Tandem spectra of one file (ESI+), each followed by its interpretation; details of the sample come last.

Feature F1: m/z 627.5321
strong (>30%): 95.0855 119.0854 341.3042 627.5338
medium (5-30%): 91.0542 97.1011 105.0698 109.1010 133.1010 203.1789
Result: Tentative composition C41H71O4+. Eluted at 49.2 min.

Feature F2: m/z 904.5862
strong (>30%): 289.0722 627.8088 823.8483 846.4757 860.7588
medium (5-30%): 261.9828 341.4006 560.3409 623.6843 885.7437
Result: Tentative composition C47H87NO13P+. Some main peaks are unassigned, so the spectrum may be mixed. Eluted at 49.2 min.

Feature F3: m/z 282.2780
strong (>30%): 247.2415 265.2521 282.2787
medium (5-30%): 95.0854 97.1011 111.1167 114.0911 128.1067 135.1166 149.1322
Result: Neutral losses: NH3 to 265.2521, H2O + NH3 to 247.2415. A weak lead: FA 18:1 amide, C18H35NO, [M+H]+. Confidence 0.53. Eluted at 49.2 min.

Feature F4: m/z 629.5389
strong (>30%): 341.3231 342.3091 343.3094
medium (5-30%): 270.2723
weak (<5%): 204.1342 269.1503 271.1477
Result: Tentative composition C41H71O4+. What was isolated is the M+2 isotope of that ion. Eluted at 49.3 min.

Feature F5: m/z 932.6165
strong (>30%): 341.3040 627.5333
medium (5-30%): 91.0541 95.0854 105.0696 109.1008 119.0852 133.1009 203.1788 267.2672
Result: Fragments with one fitting formula: 133.1009 C10H13+, 119.0852 C9H11+, 109.1008 C8H13+, 95.0854 C7H11+, 91.0541 C7H7+. Eluted at 49.3 min.

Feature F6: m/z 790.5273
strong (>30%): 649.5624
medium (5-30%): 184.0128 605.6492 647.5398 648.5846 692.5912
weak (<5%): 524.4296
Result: Tentative composition C45H75NO8P+. What was isolated is the M+2 isotope of that ion. Eluted at 49.4 min.

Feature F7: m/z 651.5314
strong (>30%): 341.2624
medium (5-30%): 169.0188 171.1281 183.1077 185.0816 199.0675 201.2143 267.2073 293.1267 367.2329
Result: Composition C43H71O4+; not identified further. This scan alone may not settle the call. Some main peaks are unassigned, so the spectrum may be mixed. Eluted at 49.5 min.

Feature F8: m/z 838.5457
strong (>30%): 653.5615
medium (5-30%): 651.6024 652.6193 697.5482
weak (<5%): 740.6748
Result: Composition C46H79NO10P+; not identified further. What was isolated is the M+2 isotope of that ion. Eluted at 49.5 min.

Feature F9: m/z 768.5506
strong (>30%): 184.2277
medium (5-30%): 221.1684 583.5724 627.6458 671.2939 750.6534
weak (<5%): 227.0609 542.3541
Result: Tentative composition C43H79NO8P+. Some main peaks are unassigned, so the spectrum may be mixed. Eluted at 49.6 min.

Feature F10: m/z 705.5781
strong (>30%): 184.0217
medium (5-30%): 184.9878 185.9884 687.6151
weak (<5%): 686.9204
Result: Tentative composition C39H80N2O6P+. What was isolated is the M+2 isotope of that ion. Eluted at 49.6 min.

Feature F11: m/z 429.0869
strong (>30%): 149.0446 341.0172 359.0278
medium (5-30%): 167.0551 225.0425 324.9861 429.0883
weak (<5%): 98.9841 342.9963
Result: Reads as siloxane background ion. Confidence 0.95. Eluted at 49.6 min.

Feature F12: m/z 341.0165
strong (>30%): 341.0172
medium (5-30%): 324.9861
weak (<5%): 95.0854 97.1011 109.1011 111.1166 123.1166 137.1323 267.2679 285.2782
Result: Fragments with one fitting formula: 123.1166 C9H15+, 111.1166 C8H15+, 109.1011 C8H13+, 97.1011 C7H13+, 95.0854 C7H11+. Tentative formulas, best first: C10H15O9P2+ 0.32. Eluted at 49.7 min.

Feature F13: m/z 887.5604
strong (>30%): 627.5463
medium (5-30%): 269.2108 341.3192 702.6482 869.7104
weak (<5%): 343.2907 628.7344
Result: Likely the lipid PI 38:4 (C47H83O13P, [M+H]+). Confidence 0.71. Eluted at 50.1 min.

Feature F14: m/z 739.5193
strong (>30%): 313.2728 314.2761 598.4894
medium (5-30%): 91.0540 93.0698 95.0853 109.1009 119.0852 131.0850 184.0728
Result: Fragments with one fitting formula: 131.0850 C10H11+, 119.0852 C9H11+, 109.1009 C8H13+, 95.0853 C7H11+, 91.0540 C7H7+. Eluted at 50.2 min.

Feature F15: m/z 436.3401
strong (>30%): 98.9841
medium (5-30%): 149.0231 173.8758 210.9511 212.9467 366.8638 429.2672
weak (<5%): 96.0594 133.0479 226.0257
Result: Tentative composition C26H46NO4+. Some main peaks are unassigned, so the spectrum may be mixed. Eluted at 50.2 min.

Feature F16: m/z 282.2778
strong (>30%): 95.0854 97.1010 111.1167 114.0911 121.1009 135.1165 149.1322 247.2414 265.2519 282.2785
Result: Neutral losses: NH3 to 265.2519, H2O + NH3 to 247.2414. A weak lead: FA 18:1 amide, C18H35NO, [M+H]+. Confidence 0.53. Eluted at 50.3 min.

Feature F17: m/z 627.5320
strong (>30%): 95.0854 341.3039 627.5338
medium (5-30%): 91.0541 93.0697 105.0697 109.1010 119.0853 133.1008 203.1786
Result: Tentative composition C41H71O4+. Eluted at 50.3 min.

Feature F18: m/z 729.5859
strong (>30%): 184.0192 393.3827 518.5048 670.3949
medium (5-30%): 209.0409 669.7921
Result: Ion C41H82N2O6P+, likely [M+H]+ of C41H81N2O6P; structure open. This scan alone may not settle the call. Confidence 0.74. Eluted at 50.4 min.

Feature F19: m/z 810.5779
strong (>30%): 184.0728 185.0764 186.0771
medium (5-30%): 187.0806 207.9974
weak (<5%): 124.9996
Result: A weak lead: PE 40:6, C45H78NO8P, [M+NH4]+. What was isolated is the M+1 isotope of that ion. Confidence 0.60. Eluted at 50.5 min.

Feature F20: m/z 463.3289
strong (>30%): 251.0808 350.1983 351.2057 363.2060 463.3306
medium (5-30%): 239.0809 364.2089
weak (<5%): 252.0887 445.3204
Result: Tentatively 1,4-bis(octylamino)anthracene-9,10-dione, CCCCCCCCNc1ccc(NCCCCCCCC)c2c1C(=O)c1ccccc1C2=O or a related isomer (C30H42N2O2, [M+H]+). Class: Anthracenes. Confidence 0.53. Eluted at 50.7 min.
Structure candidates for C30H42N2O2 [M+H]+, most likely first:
1,4-bis(octylamino)anthracene-9,10-dione, CCCCCCCCNc1ccc(NCCCCCCCC)c2c1C(=O)c1ccccc1C2=O 0.26
1,4-bis(2-ethylhexylamino)anthracene-9,10-dione, CCCCC(CC)CNc1ccc(NCC(CC)CCCC)c2c1C(=O)c1ccccc1C2=O 0.26
something else 0.48

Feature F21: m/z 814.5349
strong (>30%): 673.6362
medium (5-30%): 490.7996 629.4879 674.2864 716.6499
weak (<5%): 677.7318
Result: Tentative composition C47H77NO8P+. Some main peaks are unassigned, so the spectrum may be mixed. Eluted at 50.7 min.

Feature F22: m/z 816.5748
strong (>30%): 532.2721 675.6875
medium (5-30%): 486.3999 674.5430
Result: Tentative composition C44H83NO10P+. This scan alone may not settle the call. Eluted at 50.8 min.

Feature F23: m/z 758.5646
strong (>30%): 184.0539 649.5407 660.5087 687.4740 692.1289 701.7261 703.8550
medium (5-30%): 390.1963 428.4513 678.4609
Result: Tentative composition C42H81NO8P+. Eluted at 51.0 min.

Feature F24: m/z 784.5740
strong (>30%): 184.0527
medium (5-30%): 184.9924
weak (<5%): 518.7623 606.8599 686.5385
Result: A weak lead: PC 36:4, C44H80NO8P, [M+H]+. What was isolated is the M+2 isotope of that ion. Confidence 0.56. Eluted at 51.1 min.

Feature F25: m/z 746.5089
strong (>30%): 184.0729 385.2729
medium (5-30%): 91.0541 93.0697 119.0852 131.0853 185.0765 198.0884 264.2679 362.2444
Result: Tentative composition C43H73NO7P+. This scan alone may not settle the call. Confidence 0.78. Eluted at 51.1 min.

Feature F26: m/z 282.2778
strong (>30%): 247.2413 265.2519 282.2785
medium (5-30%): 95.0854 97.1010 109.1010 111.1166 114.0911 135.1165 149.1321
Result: Neutral losses: NH3 to 265.2519, H2O + NH3 to 247.2413. A weak lead: FA 18:1 amide, C18H35NO, [M+H]+. Confidence 0.51. Eluted at 51.3 min.

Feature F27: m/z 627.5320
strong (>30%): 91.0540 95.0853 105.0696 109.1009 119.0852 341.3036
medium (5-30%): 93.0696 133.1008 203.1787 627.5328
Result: Tentative composition C41H71O4+. Eluted at 51.3 min.

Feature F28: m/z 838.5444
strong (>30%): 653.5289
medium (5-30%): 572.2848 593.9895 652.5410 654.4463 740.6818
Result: A weak lead: PS 40:6, C46H78NO10P, [M+H]+. What was isolated is the M+2 isotope of that ion. Confidence 0.68. Eluted at 51.6 min.

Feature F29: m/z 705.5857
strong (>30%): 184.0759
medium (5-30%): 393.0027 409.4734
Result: Likely the lipid SM 34:0;O2 (C39H81N2O6P, [M+H]+). Confidence 0.86. Eluted at 51.6 min.

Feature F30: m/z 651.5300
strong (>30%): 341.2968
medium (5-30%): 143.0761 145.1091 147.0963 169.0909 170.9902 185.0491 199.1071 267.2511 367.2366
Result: Composition C43H71O4+; not identified further. This scan alone may not settle the call. Some main peaks are unassigned, so the spectrum may be mixed. Eluted at 51.6 min.

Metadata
Species: Mus musculus
Acquired on: LTQ Orbitrap Velos
Study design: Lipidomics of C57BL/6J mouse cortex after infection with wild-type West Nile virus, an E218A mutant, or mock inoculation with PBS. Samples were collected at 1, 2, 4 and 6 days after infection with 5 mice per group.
Strain: C57BL/6J
Treatment: West Nile virus E218A mutant
Time: 1 days
Method: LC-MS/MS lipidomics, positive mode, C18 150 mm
Material: brain cortex
Extract: MPLEx chloroform/methanol, lipid phase
Project: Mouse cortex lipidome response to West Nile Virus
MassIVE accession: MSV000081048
